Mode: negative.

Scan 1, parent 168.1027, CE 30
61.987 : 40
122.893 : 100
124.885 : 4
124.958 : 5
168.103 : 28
Reads as inorganic or metal-containing ion. The spectrum may be mixed. RT 227 s.

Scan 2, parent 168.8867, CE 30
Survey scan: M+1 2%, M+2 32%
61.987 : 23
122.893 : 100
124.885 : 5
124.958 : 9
Reads as inorganic or metal-containing ion. RT 227 s.

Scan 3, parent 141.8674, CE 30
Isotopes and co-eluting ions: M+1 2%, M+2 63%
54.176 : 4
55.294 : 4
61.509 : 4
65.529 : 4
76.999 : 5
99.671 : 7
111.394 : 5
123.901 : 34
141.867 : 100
Reads as inorganic or metal-containing ion. A better scan would help confirm this. RT 228 s.

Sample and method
Organism or sample type: Homo sapiens
MS platform: Thermo Q Exactive Orbitrap
Method: negative mode, reversed phase
Time: 24 h
Strain: 5637 bladder cancer cell line
Material: cultured cells
Sample metadata: sample source: T24 cells; chromatography: Reversed phase; Acquity UPLC HSS T3 (150 x 2.1mm,1.8um)
Dataset: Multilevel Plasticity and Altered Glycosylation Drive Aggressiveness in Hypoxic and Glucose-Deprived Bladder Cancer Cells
